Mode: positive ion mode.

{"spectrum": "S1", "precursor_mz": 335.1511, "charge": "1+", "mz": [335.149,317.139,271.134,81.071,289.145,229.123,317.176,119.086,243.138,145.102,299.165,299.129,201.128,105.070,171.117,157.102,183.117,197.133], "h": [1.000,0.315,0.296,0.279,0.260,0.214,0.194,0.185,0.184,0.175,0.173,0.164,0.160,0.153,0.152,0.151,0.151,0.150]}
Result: Main product ions: 317.139 C18H21O5+, 271.134 C17H19O3+, 81.071 C6H9+. Ion C18H23O6+, likely [M+H]+ of C18H22O6; structure open. Confidence 0.73. Elutes at 226 s.

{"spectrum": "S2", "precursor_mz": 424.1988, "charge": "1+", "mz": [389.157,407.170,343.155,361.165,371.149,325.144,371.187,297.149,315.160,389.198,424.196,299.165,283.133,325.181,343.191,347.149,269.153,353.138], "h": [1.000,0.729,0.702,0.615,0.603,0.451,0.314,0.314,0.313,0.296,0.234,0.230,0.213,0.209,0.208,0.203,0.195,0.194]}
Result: Fragments: 371.149 C21H23O6+, 361.165 C20H25O6+, 343.155 C20H23O5+, 325.144 C20H21O4+. Ion C21H30NO8+, likely [M+NH4]+ of C21H26O8; structure open. Confidence 0.93. Elutes at 233 s.

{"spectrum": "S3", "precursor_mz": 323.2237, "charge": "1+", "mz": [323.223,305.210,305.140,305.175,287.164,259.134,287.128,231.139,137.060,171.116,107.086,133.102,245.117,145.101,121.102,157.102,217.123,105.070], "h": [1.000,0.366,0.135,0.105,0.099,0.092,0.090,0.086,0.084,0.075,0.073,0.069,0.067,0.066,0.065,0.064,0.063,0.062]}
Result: Low-mass fragments fit 133.102 C10H13+, 121.102 C9H13+, 107.086 C8H11+, 105.070 C8H9+. Formula: undetermined. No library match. Elutes at 235 s.

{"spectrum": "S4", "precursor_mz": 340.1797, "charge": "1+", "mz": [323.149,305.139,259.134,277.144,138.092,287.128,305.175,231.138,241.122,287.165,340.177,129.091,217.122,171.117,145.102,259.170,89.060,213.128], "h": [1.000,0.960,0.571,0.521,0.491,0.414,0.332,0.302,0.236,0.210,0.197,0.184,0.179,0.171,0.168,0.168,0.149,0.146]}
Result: Low-mass fragments fit 171.117 C13H15+, 145.102 C11H13+, 89.060 C4H9O2+. Formula: undetermined. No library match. Elutes at 235 s.

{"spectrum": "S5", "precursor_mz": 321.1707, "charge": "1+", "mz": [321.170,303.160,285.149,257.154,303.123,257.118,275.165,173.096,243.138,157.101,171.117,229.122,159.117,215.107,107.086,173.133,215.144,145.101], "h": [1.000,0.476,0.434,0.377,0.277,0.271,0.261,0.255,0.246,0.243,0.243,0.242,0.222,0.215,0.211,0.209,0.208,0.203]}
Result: Precursor loses C6H10O5 to 159.117. Main product ions: 303.160 C18H23O4+, 285.149 C18H21O3+, 275.165 C17H23O3+, 257.154 C17H21O2+, 257.118 C16H17O3+, 173.096 C12H13O+. Ion C18H25O5+, likely [M+H]+ of C18H24O5; structure open. Confidence 0.88. Elutes at 237 s.

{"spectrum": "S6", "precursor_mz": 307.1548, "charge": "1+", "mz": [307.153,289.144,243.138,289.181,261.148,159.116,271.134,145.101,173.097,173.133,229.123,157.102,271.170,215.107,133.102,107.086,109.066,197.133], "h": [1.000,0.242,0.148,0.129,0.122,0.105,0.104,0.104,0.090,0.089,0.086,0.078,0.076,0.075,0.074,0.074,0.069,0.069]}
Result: Precursor loses 2 H2O to 271.134, C6H10O5 to 145.101. Low-mass fragments fit 173.133 C13H17+, 157.102 C12H13+, 145.101 C11H13+, 133.102 C10H13+, 109.066 C7H9O+, 107.086 C8H11+. Formula: undetermined. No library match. Elutes at 240 s.

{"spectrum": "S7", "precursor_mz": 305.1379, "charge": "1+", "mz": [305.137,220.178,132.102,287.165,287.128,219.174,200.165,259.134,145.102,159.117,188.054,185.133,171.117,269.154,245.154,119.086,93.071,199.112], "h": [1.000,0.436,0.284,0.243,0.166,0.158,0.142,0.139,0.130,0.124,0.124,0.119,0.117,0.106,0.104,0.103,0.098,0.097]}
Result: Precursor loses H2O to 287.128, CH2O2 to 259.134. Fragment formulas: 159.117 C12H15+, 145.102 C11H13+. Tentative composition C15H22NaO5+. Elutes at 246 s.

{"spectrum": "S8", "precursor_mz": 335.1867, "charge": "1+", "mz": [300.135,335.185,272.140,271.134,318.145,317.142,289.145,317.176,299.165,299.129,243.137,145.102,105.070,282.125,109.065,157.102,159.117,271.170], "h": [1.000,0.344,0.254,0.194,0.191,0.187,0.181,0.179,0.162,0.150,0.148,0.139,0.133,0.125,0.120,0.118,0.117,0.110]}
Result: Precursor loses C2H6O to 289.145. Tentative composition C19H27O5+. This scan alone may not settle the call. Elutes at 246 s.

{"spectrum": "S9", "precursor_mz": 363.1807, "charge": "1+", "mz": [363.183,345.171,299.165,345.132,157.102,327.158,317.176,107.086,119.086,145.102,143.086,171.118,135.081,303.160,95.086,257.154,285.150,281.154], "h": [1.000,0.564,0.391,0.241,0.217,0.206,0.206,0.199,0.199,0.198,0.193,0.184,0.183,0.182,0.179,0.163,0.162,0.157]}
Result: Precursor loses H2O to 345.171, CH2O2 to 317.176, C2H4O2 to 303.160, CH2O2 + H2O to 299.165. Fragment formulas: 345.171 C20H25O5+, 317.176 C19H25O4+, 299.165 C19H23O3+, 157.102 C12H13+, 119.086 C9H11+, 107.086 C8H11+. Ion C20H27O6+, likely [M+H]+ of C20H26O6; structure open. Confidence 0.89. Elutes at 248 s.

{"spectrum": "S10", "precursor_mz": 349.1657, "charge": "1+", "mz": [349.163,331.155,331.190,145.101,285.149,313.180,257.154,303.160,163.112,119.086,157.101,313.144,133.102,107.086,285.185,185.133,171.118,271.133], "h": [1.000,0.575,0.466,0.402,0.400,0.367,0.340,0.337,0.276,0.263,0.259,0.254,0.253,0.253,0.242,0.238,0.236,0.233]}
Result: Low-mass fragments fit 171.118 C13H15+, 157.101 C12H13+, 145.101 C11H13+, 133.102 C10H13+, 119.086 C9H11+, 107.086 C8H11+. Formula: undetermined. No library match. Elutes at 250 s.

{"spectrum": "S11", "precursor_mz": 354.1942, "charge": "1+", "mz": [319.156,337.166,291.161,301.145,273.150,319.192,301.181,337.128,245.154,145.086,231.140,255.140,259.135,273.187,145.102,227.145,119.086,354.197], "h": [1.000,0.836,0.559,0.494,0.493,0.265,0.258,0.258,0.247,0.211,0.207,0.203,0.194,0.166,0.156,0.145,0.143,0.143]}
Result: Low-mass fragments fit 145.102 C11H13+, 119.086 C9H11+. Formula: undetermined. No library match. Elutes at 253 s.

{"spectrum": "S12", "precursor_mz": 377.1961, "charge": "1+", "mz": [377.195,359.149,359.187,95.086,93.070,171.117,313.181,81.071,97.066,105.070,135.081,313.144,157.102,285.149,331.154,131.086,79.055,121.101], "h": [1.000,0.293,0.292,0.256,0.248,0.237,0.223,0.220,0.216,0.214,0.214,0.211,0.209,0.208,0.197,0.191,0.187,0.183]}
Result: Precursor loses H2O to 359.187, CH2O2 + H2O to 313.181. Main product ions: 359.187 C21H27O5+, 95.086 C7H11+, 93.070 C7H9+. Ion C21H29O6+, likely [M+H]+ of C21H28O6; structure open. Confidence 0.84. Elutes at 254 s.

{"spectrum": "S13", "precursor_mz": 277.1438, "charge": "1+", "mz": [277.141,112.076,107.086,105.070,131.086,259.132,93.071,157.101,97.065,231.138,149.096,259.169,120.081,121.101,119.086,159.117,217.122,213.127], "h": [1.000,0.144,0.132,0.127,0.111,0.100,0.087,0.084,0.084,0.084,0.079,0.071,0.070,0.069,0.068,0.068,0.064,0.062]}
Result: Precursor loses CH2O2 to 231.138, C2H4O2 to 217.122, CH2O2 + H2O to 213.127, C6H10O4 to 131.086. Low-mass fragments fit 157.101 C12H13+, 131.086 C10H11+, 120.081 C8H10N+, 112.076 C6H10NO+, 107.086 C8H11+, 105.070 C8H9+, 97.065 C6H9O+, 93.071 C7H9+. Formula: undetermined. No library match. Elutes at 256 s.

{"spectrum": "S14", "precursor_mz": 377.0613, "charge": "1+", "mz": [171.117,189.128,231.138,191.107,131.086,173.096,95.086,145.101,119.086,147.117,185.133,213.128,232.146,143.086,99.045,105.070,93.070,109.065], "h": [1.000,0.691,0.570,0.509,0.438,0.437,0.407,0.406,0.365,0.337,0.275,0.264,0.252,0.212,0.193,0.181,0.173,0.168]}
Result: Low-mass fragments fit 171.117 C13H15+, 147.117 C11H15+, 145.101 C11H13+, 143.086 C11H11+, 131.086 C10H11+, 119.086 C9H11+, 99.045 C5H7O2+, 95.086 C7H11+. Formula: undetermined. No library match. Elutes at 257 s.

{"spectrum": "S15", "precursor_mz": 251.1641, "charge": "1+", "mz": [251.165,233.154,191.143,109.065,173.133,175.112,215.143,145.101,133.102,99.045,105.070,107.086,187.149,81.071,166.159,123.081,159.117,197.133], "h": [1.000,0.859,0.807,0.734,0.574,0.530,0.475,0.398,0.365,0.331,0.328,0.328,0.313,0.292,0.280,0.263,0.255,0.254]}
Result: Precursor loses H2O to 233.154, 2 H2O to 215.143, C2H4O2 to 191.143, CH2O2 + H2O to 187.149. Fragments: 233.154 C15H21O2+, 191.143 C13H19O+. Ion C15H23O3+, likely [M+H]+ of C15H22O3; structure open. Confidence 0.76. Elutes at 258 s.

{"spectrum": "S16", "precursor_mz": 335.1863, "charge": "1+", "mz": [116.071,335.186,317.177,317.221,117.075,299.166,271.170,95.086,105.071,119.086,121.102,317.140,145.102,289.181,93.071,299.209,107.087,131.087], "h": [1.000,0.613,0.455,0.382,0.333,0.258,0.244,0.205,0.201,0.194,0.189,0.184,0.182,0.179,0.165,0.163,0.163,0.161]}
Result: Precursor loses H2O to 317.177, 2 H2O to 299.166, CH2O2 to 289.181, CH2O2 + H2O to 271.170. Fragments: 317.177 C19H25O4+, 299.166 C19H23O3+, 271.170 C18H23O2+. Tentative composition C19H27O5+. Confidence 0.87. Elutes at 264 s.

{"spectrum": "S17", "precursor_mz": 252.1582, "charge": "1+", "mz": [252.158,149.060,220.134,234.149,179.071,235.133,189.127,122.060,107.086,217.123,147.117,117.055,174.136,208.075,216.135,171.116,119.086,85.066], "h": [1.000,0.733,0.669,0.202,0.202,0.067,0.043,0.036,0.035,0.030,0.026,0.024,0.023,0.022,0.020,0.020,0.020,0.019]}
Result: Precursor loses H2O to 234.149, CH4O to 220.134. Composition C12H23NNaO3+; not identified further. This ion alone may not settle the call. Some main peaks are unassigned, so the spectrum may be mixed. Elutes at 265 s.

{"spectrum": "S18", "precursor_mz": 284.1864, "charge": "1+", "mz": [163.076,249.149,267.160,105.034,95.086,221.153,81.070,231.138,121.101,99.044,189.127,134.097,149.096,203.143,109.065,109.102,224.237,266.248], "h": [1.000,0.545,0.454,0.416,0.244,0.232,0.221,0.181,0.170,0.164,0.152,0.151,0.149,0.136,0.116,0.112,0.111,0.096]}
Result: Precursor loses NH3 to 267.160. Assigned ions: 267.160 C15H23O4+, 249.149 C15H21O3+, 105.034 C7H5O+. Ion C15H26NO4+, likely [M+NH4]+ of C15H22O4; structure open. Confidence 0.93. Elutes at 270 s.

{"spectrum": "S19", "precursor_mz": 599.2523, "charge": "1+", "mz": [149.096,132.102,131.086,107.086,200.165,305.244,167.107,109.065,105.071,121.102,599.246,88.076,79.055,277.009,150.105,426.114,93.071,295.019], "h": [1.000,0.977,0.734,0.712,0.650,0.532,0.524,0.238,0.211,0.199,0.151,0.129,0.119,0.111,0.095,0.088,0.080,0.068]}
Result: Low-mass fragments fit 131.086 C10H11+, 121.102 C9H13+, 109.065 C7H9O+, 107.086 C8H11+, 105.071 C8H9+, 93.071 C7H9+, 88.076 C4H10NO+, 79.055 C6H7+. Formula: undetermined. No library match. Elutes at 273 s.

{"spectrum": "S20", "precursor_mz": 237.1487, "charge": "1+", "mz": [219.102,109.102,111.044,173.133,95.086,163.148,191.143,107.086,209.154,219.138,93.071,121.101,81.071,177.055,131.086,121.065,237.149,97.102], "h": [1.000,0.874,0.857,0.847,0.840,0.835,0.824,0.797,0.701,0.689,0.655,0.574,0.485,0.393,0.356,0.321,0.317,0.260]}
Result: Precursor loses CO to 209.154, CH2O2 to 191.143, CH2O2 + H2O to 173.133, C2H2O3 to 163.148. Main product ions: 111.044 C6H7O2+, 109.102 C8H13+. Composition C14H21O3+; not identified further. Confidence 1.00. Elutes at 273 s.

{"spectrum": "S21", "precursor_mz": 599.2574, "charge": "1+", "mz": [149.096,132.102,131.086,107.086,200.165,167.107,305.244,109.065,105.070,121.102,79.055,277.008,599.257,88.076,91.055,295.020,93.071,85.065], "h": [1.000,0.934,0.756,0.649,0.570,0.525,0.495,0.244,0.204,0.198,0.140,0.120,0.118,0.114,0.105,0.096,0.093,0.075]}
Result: Low-mass fragments fit 132.102 C6H14NO2+, 131.086 C10H11+, 121.102 C9H13+, 109.065 C7H9O+, 107.086 C8H11+, 105.070 C8H9+, 88.076 C4H10NO+, 79.055 C6H7+. Tentative formulas, best first: C35H39N2O5S+ (95% of fragment height). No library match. Elutes at 275 s.

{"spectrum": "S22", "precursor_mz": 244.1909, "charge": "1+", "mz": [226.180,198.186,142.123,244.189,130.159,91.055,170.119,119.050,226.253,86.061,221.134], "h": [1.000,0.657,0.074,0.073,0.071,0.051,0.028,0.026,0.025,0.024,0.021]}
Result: Precursor loses H2O to 226.180, CH2O2 to 198.186. Fragments: 226.180 C13H24NO2+, 198.186 C12H24NO+, 142.123 C8H16NO+, 130.159 C8H20N+, 91.055 C7H7+. [M+H]+ of C13H25NO3; best candidate, uncertain: 5-(dibutylamino)-5-oxopentanoic acid, CCCCN(CCCC)C(=O)CCCC(=O)O. Likely class: Fatty Acyls. Confidence 0.52. Elutes at 278 s.
Possible structures for C13H25NO3 [M+H]+ (probability): 5-(dibutylamino)-5-oxopentanoic acid, CCCCN(CCCC)C(=O)CCCC(=O)O 52%; 5-[bis(2-methylpropyl)amino]-5-oxopentanoic acid, CC(C)CN(CC(C)C)C(=O)CCCC(=O)O 5%; none of these 43%

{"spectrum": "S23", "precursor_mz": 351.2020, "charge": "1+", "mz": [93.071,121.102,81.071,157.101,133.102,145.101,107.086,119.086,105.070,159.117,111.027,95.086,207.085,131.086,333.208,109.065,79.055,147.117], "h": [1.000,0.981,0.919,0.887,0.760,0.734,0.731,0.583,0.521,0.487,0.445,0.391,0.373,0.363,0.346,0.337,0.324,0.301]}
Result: Low-mass fragments fit 145.101 C11H13+, 133.102 C10H13+, 121.102 C9H13+, 119.086 C9H11+, 107.086 C8H11+, 105.070 C8H9+, 93.071 C7H9+, 81.071 C6H9+. Tentative formulas, best first: C16H31O8+ (87% of fragment height). Top candidate: [M+H]+ of C16H30O8. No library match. Elutes at 284 s.

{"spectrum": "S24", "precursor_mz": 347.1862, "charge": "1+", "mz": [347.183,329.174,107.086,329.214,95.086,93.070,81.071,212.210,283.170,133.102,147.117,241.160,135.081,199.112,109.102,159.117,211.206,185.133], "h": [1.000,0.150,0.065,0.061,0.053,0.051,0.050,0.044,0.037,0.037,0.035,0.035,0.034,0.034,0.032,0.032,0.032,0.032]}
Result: Precursor loses C6H10O5 to 185.133. Low-mass fragments fit 147.117 C11H15+, 135.081 C9H11O+, 133.102 C10H13+, 109.102 C8H13+, 107.086 C8H11+, 95.086 C7H11+, 93.070 C7H9+, 81.071 C6H9+. Formula: undetermined. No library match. Elutes at 285 s.

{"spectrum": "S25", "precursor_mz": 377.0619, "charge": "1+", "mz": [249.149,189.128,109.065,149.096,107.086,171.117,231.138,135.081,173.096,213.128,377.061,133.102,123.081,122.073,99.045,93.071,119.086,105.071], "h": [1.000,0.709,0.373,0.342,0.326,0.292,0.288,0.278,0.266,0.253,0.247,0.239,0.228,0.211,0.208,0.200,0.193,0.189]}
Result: Low-mass fragments fit 171.117 C13H15+, 133.102 C10H13+, 119.086 C9H11+, 109.065 C7H9O+, 107.086 C8H11+, 105.071 C8H9+, 99.045 C5H7O2+, 93.071 C7H9+. Formula: undetermined. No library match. Elutes at 287 s.

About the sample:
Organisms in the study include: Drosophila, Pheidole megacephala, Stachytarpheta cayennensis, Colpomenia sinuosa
Instrument: Q Exactive
Method: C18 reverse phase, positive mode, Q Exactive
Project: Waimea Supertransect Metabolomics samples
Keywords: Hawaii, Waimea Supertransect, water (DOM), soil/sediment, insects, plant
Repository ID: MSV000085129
